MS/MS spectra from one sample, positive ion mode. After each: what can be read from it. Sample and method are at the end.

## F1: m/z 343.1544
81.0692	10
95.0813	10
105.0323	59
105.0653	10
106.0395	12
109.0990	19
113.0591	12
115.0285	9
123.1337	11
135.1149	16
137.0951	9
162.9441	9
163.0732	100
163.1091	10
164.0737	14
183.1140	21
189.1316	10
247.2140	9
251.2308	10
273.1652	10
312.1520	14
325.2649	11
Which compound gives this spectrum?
Composition C20H23O5+; not identified further. Some main peaks are unassigned, so the spectrum may be mixed. It comes off at 7.7 min.

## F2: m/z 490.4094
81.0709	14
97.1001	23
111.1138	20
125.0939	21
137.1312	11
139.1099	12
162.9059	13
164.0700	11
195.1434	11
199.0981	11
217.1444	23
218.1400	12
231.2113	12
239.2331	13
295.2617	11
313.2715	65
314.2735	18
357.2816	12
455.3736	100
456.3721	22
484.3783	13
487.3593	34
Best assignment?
Fragments with one fitting formula: 137.1312 C10H17+, 97.1001 C7H13+. It comes off at 8.0 min.

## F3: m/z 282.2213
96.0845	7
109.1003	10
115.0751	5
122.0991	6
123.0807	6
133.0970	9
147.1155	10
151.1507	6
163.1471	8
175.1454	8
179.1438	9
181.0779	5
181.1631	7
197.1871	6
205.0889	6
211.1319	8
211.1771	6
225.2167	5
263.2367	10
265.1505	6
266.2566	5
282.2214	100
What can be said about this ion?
Tentative composition C20H28N+. It comes off at 7.6 min.

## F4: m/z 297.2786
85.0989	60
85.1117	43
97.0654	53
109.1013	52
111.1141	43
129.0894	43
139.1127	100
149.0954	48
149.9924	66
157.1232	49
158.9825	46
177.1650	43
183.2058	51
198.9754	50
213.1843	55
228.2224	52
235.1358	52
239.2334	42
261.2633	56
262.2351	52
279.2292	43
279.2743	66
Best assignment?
Tentative composition C19H37O2+. Some main peaks are unassigned, so the spectrum may be mixed. It comes off at 8.1 min.

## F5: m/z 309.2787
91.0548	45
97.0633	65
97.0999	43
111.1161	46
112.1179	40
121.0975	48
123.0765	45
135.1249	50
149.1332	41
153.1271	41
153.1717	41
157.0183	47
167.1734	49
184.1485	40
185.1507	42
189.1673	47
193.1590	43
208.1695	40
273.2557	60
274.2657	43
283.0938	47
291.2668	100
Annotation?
Composition C20H37O2+; not identified further. Some main peaks are unassigned, so the spectrum may be mixed. It comes off at 8.0 min.

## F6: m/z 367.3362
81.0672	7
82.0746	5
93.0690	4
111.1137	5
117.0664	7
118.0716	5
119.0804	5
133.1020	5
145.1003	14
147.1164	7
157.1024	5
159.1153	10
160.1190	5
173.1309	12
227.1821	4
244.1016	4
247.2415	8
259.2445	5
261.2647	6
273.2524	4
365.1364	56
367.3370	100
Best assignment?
Tentative composition C27H43+. It comes off at 8.1 min.

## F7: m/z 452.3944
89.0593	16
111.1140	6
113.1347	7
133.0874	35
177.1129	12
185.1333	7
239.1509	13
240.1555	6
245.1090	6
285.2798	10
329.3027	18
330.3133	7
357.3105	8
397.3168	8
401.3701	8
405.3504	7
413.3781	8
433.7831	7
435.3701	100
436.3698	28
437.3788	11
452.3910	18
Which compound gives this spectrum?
Composition C24H54NO6+; not identified further. This scan alone may not settle the call. It comes off at 7.5 min.

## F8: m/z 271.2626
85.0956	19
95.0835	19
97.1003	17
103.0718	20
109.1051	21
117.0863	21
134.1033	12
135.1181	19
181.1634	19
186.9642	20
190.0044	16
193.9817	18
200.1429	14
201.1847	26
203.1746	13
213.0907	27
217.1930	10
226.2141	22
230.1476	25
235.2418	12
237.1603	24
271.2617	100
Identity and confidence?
Tentative composition C17H35O2+. Some main peaks are unassigned, so the spectrum may be mixed. It comes off at 8.0 min.

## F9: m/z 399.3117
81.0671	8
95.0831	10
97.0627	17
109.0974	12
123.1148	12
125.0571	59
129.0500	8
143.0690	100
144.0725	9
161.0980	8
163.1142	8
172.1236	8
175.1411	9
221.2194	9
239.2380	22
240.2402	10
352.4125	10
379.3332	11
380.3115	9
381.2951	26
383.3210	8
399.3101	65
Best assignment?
Tentative composition C23H43O5+. It comes off at 7.8 min.

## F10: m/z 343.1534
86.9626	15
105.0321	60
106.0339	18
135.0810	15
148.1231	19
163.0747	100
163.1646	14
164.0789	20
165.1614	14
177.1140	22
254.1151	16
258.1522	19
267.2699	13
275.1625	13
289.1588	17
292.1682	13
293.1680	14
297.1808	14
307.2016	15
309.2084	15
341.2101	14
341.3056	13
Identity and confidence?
Likely Di(propylene glycol) dibenzoate, CC(COCC(C)OC(=O)c1ccccc1)OC(=O)c1ccccc1 or a close isomer (C20H22O5, [M+H]+). It comes off at 8.2 min.

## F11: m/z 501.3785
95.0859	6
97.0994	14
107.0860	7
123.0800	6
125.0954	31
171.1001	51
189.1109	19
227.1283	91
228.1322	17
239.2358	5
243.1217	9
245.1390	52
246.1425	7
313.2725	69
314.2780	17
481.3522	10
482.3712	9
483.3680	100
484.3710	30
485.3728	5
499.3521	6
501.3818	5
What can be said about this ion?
Tentative composition C28H53O7+. It comes off at 7.9 min.
Annotated peaks: 95.0859 C7H11+ | 107.0860 C8H11+ | 123.0800 C8H11O+ | 125.0954 C8H13O+ | 171.1001 C9H15O3+ | 189.1109 C9H17O4+ | 239.2358 C16H31O+ | 243.1217 C12H19O5+ | 313.2725 C19H37O3+ (C9H16O4 lost) | 483.3680 C28H51O6+ (H2O lost) | 501.3818 C28H53O7+ (precursor)

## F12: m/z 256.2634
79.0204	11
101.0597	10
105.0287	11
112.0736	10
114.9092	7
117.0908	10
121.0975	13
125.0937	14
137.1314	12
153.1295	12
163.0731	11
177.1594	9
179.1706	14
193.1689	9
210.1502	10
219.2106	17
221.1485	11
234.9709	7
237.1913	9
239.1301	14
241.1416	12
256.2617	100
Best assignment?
Tentative composition C16H34NO+. This scan alone may not settle the call. Some main peaks are unassigned, so the spectrum may be mixed. It comes off at 8.1 min.

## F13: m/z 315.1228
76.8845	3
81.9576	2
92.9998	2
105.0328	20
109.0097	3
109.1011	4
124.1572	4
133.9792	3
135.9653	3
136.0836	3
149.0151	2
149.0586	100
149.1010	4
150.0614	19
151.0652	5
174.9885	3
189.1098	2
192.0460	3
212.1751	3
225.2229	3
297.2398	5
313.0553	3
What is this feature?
C18H19O5+; most likely C18H18O5 as [M+H]+. No structure assigned. This scan alone may not settle the call. It comes off at 7.6 min.
Annotated peaks: 105.0328 C7H5O+ | 149.0586 C9H9O2+ (C9H10O3 lost)
Candidates for C18H18O5 [M+H]+, with the chance of each: Diethylene glycol dibenzoate, O=C(OCCOCCOC(=O)c1ccccc1)c1ccccc1 (17%) | other (83%)

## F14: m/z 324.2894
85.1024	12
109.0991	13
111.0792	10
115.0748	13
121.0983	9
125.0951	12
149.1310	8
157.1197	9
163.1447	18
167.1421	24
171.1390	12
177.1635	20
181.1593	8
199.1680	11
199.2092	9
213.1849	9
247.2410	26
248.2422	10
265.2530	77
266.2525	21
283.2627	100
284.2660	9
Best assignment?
Tentative composition C20H38NO2+. It comes off at 7.9 min.
Annotated peaks: 111.0792 C7H11O+ | 115.0748 C6H11O2+ | 125.0951 C8H13O+ (C12H25NO lost) | 149.1310 C11H17+ (C9H21NO2 lost) | 167.1421 C11H19O+ (C9H19NO lost) | 177.1635 C13H21+ (C7H17NO2 lost) | 199.1680 C12H23O2+ (C8H15N lost) | 213.1849 C13H25O2+ (C7H13N lost) | 247.2410 C18H31+ (C2H7NO2 lost) | 265.2530 C18H33O+ (C2H5NO lost) | 283.2627 C18H35O2+ (C2H3N lost)

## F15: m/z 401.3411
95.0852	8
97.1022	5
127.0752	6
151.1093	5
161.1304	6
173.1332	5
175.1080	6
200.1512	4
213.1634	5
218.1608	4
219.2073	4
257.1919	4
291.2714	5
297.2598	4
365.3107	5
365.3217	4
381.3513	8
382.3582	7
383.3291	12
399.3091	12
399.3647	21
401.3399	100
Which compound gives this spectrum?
Tentative composition C27H45O2+. It comes off at 8.3 min.

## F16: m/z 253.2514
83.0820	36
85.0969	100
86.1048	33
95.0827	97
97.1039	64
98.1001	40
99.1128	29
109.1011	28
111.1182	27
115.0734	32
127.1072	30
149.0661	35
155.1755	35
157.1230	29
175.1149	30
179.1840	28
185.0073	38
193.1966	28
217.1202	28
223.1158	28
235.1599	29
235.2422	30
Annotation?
Tentative composition C17H33O+. This scan alone may not settle the call. Some main peaks are unassigned, so the spectrum may be mixed. It comes off at 8.0 min.

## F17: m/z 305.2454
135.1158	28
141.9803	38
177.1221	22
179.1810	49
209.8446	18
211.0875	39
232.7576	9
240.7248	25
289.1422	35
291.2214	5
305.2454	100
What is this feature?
Composition C18H34NaO2+; not identified further. This ion alone may not settle the call. It comes off at 7.9 min.

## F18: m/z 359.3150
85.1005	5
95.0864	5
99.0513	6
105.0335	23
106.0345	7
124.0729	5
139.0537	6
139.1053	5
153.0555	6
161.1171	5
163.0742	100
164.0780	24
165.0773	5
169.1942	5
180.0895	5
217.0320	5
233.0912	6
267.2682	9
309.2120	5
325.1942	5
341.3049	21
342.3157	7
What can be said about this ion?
Tentative composition C21H43O4+. It comes off at 7.9 min.

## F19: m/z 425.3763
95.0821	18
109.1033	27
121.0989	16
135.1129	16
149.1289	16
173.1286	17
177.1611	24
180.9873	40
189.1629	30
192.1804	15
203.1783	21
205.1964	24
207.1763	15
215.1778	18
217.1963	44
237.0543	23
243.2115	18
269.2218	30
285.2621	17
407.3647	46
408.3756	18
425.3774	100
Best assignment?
Tentative composition C30H49O+. Some main peaks are unassigned, so the spectrum may be mixed. It comes off at 8.3 min.

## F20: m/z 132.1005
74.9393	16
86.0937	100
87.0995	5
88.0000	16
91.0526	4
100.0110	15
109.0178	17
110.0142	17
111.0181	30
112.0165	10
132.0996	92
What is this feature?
Mass differences fit CH2O2 to 86.0937. It comes off at 8.0 min.

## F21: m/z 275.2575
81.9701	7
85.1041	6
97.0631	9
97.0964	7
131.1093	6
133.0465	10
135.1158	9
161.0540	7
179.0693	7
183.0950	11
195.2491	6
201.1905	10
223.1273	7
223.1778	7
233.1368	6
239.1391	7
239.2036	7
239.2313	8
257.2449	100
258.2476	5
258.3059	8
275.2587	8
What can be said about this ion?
Tentative composition C16H35O3+. This scan alone may not settle the call. It comes off at 7.8 min.
Annotated peaks: 135.1158 C10H15+ (C6H20O3 lost) | 257.2449 C16H33O2+ (H2O lost) | 275.2587 C16H35O3+ (precursor)

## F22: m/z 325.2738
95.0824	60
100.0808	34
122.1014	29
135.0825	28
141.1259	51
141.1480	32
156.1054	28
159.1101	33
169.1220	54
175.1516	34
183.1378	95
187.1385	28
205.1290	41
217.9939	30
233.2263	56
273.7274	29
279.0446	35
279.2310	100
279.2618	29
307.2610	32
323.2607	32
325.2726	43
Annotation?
Composition C20H37O3+; not identified further. Some main peaks are unassigned, so the spectrum may be mixed. It comes off at 7.6 min.

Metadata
Organism: Homo sapiens
Instrument: maXis
Preparation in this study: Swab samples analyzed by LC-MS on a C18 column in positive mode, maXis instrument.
Sample metadata: method: C18 column, positive mode, maXis; material: skin swab, nose
Data set: Surferbiome London
